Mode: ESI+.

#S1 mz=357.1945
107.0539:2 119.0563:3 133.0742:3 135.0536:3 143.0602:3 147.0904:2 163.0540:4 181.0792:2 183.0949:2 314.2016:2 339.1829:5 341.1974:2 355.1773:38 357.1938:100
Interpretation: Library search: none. Formula candidates: C17H30N2O4P+ 0.70. If right, neutral C17H29N2O4P, [M+H]+. Under C17H30N2O4P+: fragment formulas: 339.1829 C17H28N2O3P+, 163.0540 C13H7+, 143.0602 C9H7N2+. Precursor loses H2O to 339.1829. RT 228 s.

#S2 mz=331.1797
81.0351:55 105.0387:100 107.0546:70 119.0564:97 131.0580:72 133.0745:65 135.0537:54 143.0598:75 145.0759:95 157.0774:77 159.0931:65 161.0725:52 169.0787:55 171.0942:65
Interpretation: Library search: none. Formula: undetermined. By mass alone: 145.0759 C9H9N2+, 143.0598 C9H7N2+. RT 219 s.

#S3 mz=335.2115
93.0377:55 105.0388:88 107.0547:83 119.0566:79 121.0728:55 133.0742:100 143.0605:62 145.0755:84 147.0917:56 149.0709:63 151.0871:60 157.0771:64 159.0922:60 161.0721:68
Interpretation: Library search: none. Formula: undetermined. By mass alone: 151.0871 C8H11N2O+, 145.0755 C9H9N2+, 143.0605 C9H7N2+. RT 213 s.

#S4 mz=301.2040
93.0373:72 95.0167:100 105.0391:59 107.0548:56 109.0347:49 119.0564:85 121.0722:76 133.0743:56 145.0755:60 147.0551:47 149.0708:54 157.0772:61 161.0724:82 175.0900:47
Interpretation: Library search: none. Formula: undetermined. RT 224 s.

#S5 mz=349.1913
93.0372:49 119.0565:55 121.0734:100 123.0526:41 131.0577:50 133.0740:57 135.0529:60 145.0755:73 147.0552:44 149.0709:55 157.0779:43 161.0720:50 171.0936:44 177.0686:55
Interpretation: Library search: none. Formula: undetermined. By mass alone: 145.0755 C9H9N2+. RT 216 s.

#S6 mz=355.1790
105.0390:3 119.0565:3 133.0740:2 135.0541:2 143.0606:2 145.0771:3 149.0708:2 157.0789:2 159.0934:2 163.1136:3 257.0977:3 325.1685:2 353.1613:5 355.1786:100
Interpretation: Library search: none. Formula: undetermined. Precursor loses CH2O to 325.1685. By mass alone: 143.0606 C9H7N2+. RT 230 s.

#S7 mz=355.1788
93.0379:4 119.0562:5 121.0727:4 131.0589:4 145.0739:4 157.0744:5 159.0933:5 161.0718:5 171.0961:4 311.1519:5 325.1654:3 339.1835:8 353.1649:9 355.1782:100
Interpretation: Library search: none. Formula: undetermined. RT 226 s.

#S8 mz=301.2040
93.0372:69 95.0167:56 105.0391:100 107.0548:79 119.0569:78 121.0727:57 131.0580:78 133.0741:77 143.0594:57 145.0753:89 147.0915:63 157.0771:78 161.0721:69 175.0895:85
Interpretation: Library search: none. Formula: undetermined. RT 217 s.

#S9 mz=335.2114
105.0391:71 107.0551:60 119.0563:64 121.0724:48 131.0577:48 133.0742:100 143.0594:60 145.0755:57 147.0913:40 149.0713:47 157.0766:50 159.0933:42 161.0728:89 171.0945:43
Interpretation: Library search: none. Formula: undetermined. By mass alone: 145.0755 C9H9N2+. RT 217 s.

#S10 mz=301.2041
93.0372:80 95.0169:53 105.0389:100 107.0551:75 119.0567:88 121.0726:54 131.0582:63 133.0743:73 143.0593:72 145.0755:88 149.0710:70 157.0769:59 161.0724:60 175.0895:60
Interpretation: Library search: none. Formula: undetermined. RT 215 s.

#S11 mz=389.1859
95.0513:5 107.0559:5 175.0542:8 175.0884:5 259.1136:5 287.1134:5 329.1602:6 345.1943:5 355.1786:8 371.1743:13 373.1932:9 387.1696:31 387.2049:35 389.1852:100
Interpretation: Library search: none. Formula: undetermined. Precursor loses H2O to 371.1743, CO2 to 345.1943. RT 217 s.

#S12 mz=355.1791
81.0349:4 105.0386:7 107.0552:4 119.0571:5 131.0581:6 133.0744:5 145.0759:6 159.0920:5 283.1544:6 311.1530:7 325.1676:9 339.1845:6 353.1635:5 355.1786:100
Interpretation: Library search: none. Formula: undetermined. Precursor loses CH2O to 325.1676. By mass alone: 145.0759 C9H9N2+. RT 212 s.

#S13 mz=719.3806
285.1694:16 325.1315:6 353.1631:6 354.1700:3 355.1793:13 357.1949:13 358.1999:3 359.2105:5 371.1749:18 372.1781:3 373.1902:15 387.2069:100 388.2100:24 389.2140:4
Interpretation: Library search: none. Formula candidates: C34H59N2O12S+ 0.08. RT 235 s.

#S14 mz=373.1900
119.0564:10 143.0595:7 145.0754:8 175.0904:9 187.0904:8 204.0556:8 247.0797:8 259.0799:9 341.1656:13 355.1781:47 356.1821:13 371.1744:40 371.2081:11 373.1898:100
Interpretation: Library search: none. Formula: undetermined. Precursor loses H2O to 355.1781. RT 216 s.

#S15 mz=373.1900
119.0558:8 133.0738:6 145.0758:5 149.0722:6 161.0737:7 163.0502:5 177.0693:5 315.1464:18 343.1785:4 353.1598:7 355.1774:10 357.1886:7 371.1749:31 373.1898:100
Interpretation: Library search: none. Formula: undetermined. Precursor loses CH2O to 343.1785. By mass alone: 145.0758 C9H9N2+. RT 213 s.

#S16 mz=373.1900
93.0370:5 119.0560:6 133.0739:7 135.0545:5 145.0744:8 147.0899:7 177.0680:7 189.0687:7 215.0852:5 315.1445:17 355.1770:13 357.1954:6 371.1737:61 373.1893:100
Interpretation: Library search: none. Formula: undetermined. RT 214 s.

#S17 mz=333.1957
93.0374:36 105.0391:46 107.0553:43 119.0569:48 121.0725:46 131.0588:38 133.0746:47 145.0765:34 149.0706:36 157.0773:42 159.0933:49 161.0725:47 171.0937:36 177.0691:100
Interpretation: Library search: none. Formula: undetermined. By mass alone: 145.0765 C9H9N2+. RT 236 s.

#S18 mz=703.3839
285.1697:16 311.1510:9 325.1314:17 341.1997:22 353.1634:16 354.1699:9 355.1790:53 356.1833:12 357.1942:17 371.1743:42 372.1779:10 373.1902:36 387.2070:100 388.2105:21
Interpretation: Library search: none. Formula candidates: C34H59N2O11S+ 0.13. RT 234 s.

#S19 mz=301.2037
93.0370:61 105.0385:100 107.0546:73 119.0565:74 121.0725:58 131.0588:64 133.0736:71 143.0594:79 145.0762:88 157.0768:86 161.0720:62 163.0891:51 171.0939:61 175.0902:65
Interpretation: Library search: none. Formula: undetermined. By mass alone: 145.0762 C9H9N2+. RT 219 s.

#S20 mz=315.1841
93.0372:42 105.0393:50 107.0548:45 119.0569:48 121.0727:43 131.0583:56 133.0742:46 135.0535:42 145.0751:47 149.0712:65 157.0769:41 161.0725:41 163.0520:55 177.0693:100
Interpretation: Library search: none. Formula: undetermined. RT 225 s.

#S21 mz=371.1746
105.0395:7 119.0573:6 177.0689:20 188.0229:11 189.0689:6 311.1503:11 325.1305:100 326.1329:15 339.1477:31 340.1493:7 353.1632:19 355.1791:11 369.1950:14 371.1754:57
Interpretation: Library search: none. Formula: undetermined. Precursor loses H2O to 353.1632, CH4O to 339.1477. RT 230 s.

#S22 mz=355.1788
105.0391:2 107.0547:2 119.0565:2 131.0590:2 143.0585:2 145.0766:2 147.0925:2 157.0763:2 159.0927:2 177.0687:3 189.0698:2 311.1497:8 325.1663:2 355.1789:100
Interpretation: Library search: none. Formula: undetermined. By mass alone: 157.0763 C10H9N2+, 145.0766 C9H9N2+. RT 221 s.

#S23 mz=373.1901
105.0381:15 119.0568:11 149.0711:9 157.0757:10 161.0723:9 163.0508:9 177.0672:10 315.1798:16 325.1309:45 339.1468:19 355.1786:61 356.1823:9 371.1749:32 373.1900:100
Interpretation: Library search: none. Formula: undetermined. Precursor loses H2O to 355.1786. By mass alone: 157.0757 C10H9N2+. RT 225 s.

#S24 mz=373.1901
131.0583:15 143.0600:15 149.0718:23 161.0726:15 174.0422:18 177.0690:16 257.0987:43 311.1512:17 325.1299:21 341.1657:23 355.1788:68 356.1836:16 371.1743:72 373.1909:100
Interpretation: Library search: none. Formula: undetermined. Precursor loses H2O to 355.1788. By mass alone: 143.0600 C9H7N2+. RT 222 s.

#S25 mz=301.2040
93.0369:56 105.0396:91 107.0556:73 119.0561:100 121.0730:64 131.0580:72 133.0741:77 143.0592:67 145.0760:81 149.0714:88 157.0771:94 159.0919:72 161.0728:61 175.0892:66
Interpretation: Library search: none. Formula: undetermined. By mass alone: 145.0760 C9H9N2+. RT 214 s.

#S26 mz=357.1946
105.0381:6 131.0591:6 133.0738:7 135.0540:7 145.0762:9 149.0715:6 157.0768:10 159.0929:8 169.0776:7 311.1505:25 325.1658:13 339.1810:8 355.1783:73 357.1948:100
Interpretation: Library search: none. Formula: undetermined. By mass alone: 145.0762 C9H9N2+. RT 225 s.

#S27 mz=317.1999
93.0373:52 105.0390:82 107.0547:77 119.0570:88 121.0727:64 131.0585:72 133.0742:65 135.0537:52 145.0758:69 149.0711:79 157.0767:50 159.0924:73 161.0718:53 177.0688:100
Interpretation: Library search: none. Formula: undetermined. By mass alone: 145.0758 C9H9N2+. RT 220 s.

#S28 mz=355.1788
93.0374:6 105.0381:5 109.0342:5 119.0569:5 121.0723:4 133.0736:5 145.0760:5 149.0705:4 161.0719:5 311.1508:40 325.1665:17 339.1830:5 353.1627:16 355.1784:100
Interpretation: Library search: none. Formula candidates: C17H28N2O4P+ 0.29. Precursor loses CH2O to 325.1665. By mass alone: 145.0760 C9H9N2+. RT 224 s.

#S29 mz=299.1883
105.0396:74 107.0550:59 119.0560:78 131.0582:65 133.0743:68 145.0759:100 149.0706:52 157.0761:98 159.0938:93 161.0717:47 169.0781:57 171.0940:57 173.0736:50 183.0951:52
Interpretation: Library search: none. Formula: undetermined. By mass alone: 157.0761 C10H9N2+, 145.0759 C9H9N2+. RT 209 s.

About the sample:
Source: Sarcophyton trocheliophorum
Instrument: maXis
Study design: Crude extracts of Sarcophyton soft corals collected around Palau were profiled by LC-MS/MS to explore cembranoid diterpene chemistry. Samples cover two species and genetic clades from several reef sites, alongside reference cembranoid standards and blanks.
Sample metadata: method: C18 reverse phase, ESI positive, maXis; setting: West Channel; latitude and longitude as deposited: 7.54 N, 134.47 E; material: soft coral crude extract; extract: dichloromethane-methanol (1:1)
Data set: Sarcophyton coral samples from Palau
Keywords: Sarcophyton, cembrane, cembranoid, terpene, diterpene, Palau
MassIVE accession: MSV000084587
